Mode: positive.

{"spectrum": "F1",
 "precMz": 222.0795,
 "peakList": [[91.020, 100, "C3H7OS+"], [117.040, 31], [98.973, 27, "H3O4S+"], [163.044, 25], [84.044, 22, "C4H6NO+"], [73.012, 15, "C3H5S+"], [99.022, 14], [101.059, 12, "C5H9O2+"], [62.991, 11, "CH3OS+"], [55.054, 8, "C4H7+"], [88.038, 7, "C3H6NO2+"], [130.051, 7, "C5H8NO3+ from *CC(NC(C)=O)C(=O)O"], [43.017, 5, "C2H3O+"], [56.049, 5, "C3H6N+"]]}
Call: Likely N-Acetyl-S- (3-hydroxypropyl)-cysteine, CC(=O)NC(CSCCCO)C(=O)O (C8H15NO4S, [M+H]+). Class: Carboxylic acids and derivatives. Confidence 0.73. tR 4.0 min.
Possible structures for C8H15NO4S [M+H]+ (probability): N-Acetyl-S- (3-hydroxypropyl)-cysteine, CC(=O)NC(CSCCCO)C(=O)O 0.73; N-Acetyl-S-(2-hydroxypropyl)-cysteine, CC(=O)NC(CSCC(C)O)C(=O)O 0.04; something else 0.23

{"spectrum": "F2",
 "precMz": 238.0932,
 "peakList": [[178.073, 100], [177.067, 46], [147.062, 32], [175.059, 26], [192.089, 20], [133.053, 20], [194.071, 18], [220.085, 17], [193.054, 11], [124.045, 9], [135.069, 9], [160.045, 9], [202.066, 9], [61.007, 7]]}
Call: Composition C9H12N5O3+; not identified further. This scan alone may not settle the call. tR 4.0 min.

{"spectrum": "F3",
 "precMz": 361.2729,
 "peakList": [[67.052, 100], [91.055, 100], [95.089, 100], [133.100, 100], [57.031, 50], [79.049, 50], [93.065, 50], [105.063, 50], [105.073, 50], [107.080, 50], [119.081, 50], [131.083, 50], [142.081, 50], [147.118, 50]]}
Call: Best ion formula, uncertain: C23H37O3+. This scan alone may not settle the call. Some main peaks are unassigned, so the spectrum may be mixed. tR 4.0 min.

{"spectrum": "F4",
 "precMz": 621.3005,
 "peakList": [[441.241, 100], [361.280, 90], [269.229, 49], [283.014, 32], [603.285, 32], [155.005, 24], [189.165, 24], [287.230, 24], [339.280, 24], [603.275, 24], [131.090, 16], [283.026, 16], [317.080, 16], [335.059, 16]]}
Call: Composition C27H51NaO12P+; not identified further. This scan alone may not settle the call. tR 4.0 min.

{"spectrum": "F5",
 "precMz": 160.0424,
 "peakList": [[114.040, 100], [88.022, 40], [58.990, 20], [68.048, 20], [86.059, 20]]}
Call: Best ion formula, uncertain: C6H10NO2S+. tR 4.0 min.

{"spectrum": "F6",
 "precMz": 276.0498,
 "peakList": [[70.064, 100, "C4H8N+"], [85.025, 100]]}
Call: Tentatively Biopterin, CC(O)C(O)c1cnc2[nH]c(=N)nc(O)c2n1 (C9H11N5O3, [M+K]+). This ion alone may not settle the call. Confidence 0.52. tR 4.0 min.

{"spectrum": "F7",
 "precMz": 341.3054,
 "peakList": [[341.304, 100, "C21H41O3+ (precursor)"], [57.068, 96, "C4H9+"], [71.088, 78], [95.086, 50, "C7H11+"], [43.055, 29, "C3H7+"], [85.096, 29], [57.032, 23, "C3H5O+"], [67.053, 23, "C5H7+"], [81.066, 23], [83.085, 23, "C6H11+"], [97.103, 23], [109.099, 17], [41.040, 12, "C3H5+"], [55.052, 12]]}
Call: A weak lead: MG 18:0, C21H42O4, [M+H-H2O]+. This scan alone may not settle the call. Confidence 0.63. tR 4.0 min.

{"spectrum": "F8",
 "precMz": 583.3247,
 "peakList": [[341.304, 100, "C21H41O3+"], [155.008, 63], [267.259, 16], [317.070, 12], [429.320, 10, "C24H45O6+"], [429.344, 10], [421.276, 9, "C21H41O8+"], [565.301, 7], [565.338, 6], [109.099, 6], [411.307, 6, "C24H43O5+"], [57.068, 4, "C4H9+"], [97.099, 4], [98.983, 4, "H4O4P+"]]}
Call: A weak lead: LPI 18:0, C27H53O12P, [M+H-H2O]+. This ion alone may not settle the call. Confidence 0.51. tR 4.0 min.

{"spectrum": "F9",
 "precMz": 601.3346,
 "peakList": [[341.302, 100, "C21H41O3+"], [155.007, 12], [421.264, 9], [565.314, 5, "C27H50O10P+"], [317.057, 5], [335.069, 5], [429.320, 4], [267.263, 3], [565.334, 3], [261.040, 2], [340.293, 2], [421.244, 2], [421.302, 2], [71.084, 1]]}
Call: Likely the lipid LPI 18:0 (C27H53O12P, [M+H]+). Confidence 0.74. tR 4.0 min.

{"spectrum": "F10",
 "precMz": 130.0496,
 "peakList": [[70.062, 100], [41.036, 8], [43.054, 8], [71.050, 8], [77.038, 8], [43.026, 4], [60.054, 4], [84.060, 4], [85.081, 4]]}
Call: Best ion formula, uncertain: C5H8NO3+. This scan alone may not settle the call. Some main peaks are unassigned, so the spectrum may be mixed. tR 4.0 min.

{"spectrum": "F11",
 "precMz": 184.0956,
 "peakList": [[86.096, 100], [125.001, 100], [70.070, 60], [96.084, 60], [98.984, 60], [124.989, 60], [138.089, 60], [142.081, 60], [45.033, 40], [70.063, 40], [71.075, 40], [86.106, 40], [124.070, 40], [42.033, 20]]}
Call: Best ion formula, uncertain: C9H14NO3+. This ion alone may not settle the call. Some main peaks are unassigned, so the spectrum may be mixed. The spectrum may be mixed. tR 4.0 min.

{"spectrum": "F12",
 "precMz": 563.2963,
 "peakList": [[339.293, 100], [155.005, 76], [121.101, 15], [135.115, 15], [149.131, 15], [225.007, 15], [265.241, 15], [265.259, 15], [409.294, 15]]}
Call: Best ion formula, uncertain: C27H48O10P+. This ion alone may not settle the call. tR 4.0 min.

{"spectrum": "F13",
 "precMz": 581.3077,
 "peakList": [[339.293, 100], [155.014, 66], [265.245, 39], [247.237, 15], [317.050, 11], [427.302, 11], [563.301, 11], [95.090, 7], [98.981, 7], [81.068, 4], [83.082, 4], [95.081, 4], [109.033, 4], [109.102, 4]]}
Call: Composition C27H50O11P+; not identified further. This ion alone may not settle the call. tR 4.0 min.

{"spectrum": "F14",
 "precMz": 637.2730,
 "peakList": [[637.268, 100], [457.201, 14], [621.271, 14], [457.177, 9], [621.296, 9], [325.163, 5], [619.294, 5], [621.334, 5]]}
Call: Composition C27H51KO12P+; not identified further. This ion alone may not settle the call. tR 4.0 min.

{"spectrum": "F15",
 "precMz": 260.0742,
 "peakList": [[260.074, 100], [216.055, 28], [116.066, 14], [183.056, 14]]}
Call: Composition C9H11N5NaO3+; not identified further. This ion alone may not settle the call. tR 4.1 min.

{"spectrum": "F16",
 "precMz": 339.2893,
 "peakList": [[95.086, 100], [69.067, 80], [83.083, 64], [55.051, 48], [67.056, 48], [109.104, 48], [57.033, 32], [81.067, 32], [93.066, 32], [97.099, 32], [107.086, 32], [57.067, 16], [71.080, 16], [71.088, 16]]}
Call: Fragments with one fitting formula: 107.086 C8H11+, 95.086 C7H11+, 57.033 C3H5O+. tR 4.1 min.

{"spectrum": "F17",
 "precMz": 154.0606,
 "peakList": [[68.014, 100, "C3H2NO+"], [95.023, 50, "C4H3N2O+"], [59.069, 25], [68.005, 25], [81.040, 25], [111.084, 25], [136.051, 25, "C6H6N3O+"]]}
Call: Tentatively 4-amino-2-methylpyrimidine-5-carboxylic acid, Cc1ncc(C(=O)O)c(N)n1 (C6H7N3O2, [M+H]+). Confidence 0.68. tR 4.1 min.
Possible structures for C6H7N3O2 [M+H]+ (probability): 4-amino-2-methylpyrimidine-5-carboxylic acid, Cc1ncc(C(=O)O)c(N)n1 0.68; something else 0.32

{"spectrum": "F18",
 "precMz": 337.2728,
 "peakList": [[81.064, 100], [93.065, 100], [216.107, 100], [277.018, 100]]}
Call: Composition C21H37O3+; not identified further. Possibly formed in the source. Some main peaks are unassigned, so the spectrum may be mixed. The spectrum may be mixed. tR 4.1 min.

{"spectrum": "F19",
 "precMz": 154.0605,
 "peakList": [[68.014, 100, "C3H2NO+"], [95.026, 43], [58.064, 14, "C3H8N+"]]}
Call: Tentatively 4-amino-2-methylpyrimidine-5-carboxylic acid, Cc1ncc(C(=O)O)c(N)n1 (C6H7N3O2, [M+H]+). This scan alone may not settle the call. Confidence 0.67. tR 4.1 min.
Possible structures for C6H7N3O2 [M+H]+ (probability): 4-amino-2-methylpyrimidine-5-carboxylic acid, Cc1ncc(C(=O)O)c(N)n1 0.67; something else 0.33

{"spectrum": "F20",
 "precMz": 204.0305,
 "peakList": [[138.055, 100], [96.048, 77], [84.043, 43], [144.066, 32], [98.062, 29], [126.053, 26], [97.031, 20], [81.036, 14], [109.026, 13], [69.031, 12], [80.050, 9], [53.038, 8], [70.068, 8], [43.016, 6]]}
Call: Fragments with one fitting formula: 43.016 C2H3O+. The spectrum may be mixed. tR 4.1 min.

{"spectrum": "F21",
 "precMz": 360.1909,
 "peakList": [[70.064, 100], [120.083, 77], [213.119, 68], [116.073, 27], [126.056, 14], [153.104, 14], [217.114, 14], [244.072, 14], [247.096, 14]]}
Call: Composition C19H26N3O4+; not identified further. This scan alone may not settle the call. Some main peaks are unassigned, so the spectrum may be mixed. tR 4.1 min.

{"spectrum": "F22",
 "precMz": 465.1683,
 "peakList": [[244.077, 100, "C8H15NNaO6+"], [226.068, 5, "C8H13NNaO5+"], [143.037, 1], [245.235, 1]]}
Call: Tentatively N-acetylglucosamine, CC(=O)NC1C(O)OC(CO)C(O)C1O or a related isomer (C8H15NO6, [2M+Na]+). This ion alone may not settle the call. Confidence 0.52. tR 4.1 min.

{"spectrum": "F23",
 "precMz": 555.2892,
 "peakList": [[313.273, 100, "C19H37O3+"], [155.015, 39], [239.240, 23], [313.295, 23], [401.266, 23, "C18H42O7P+"], [239.227, 15], [317.077, 15], [393.248, 15, "C19H37O8+"], [71.086, 8, "C5H11+"], [80.968, 8], [81.069, 8, "C6H9+"], [317.042, 8], [383.271, 8, "C22H40O3P+"], [393.217, 8, "C22H34O4P+"]]}
Call: Likely the lipid LPI 16:0 (C25H49O12P, [M+H-H2O]+). This scan alone may not settle the call. Confidence 0.71. tR 4.1 min.

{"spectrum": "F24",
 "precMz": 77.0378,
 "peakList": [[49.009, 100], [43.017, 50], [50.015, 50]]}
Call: Composition C6H5+; not identified further. Possibly formed in the source. Some main peaks are unassigned, so the spectrum may be mixed. tR 4.1 min.

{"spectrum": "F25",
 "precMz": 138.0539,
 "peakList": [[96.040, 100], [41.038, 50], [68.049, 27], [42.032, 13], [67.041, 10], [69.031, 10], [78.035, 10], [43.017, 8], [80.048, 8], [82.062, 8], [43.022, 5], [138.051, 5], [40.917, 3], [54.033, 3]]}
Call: Composition C7H8NO2+; not identified further. Possibly formed in the source. tR 4.1 min.

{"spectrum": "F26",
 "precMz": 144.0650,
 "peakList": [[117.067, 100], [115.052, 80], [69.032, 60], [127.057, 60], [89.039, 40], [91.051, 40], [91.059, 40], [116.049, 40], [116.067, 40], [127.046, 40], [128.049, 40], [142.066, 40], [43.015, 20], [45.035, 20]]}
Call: Mass differences fit C2H5NO2 to 69.032. tR 4.1 min.

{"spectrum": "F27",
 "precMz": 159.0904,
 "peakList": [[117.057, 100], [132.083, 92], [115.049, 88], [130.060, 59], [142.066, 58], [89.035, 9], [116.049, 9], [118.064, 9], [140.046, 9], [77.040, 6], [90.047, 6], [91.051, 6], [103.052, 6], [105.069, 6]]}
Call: Best ion formula, uncertain: C10H11N2+. This ion alone may not settle the call. Some main peaks are unassigned, so the spectrum may be mixed. tR 4.1 min.

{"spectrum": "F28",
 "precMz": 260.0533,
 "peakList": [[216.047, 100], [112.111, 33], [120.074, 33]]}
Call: Composition C8H15KNO6+; not identified further. This ion alone may not settle the call. tR 4.1 min.

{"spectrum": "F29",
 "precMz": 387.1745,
 "peakList": [[138.055, 100, "C7H8NO2+"], [120.079, 52], [168.067, 48], [204.091, 41], [186.074, 39], [166.083, 26], [144.063, 16], [126.053, 14, "C6H8NO2+"], [98.055, 3], [222.101, 3], [84.046, 3], [96.041, 2], [149.057, 2], [109.030, 2]]}
Call: Best ion formula, uncertain: C17H27N2O8+. Confidence 0.54. tR 4.1 min.
Possible structures for C17H23NO8 [M+NH4]+ (probability): CC(=O)NC1C(OC(Cc2ccccc2)C(=O)O)OC(CO)C(O)C1O (in silico) 0.11; COc1cc(C(C)=O)ccc1OC1OC(CO)C(O)C(O)C1NC(C)=O 0.08; something else 0.81

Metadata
Species: Homo sapiens
Instrument: ABI Sciex 6600 TripleTOF
Genotype: wild type
Material: Cultured cells
Strain: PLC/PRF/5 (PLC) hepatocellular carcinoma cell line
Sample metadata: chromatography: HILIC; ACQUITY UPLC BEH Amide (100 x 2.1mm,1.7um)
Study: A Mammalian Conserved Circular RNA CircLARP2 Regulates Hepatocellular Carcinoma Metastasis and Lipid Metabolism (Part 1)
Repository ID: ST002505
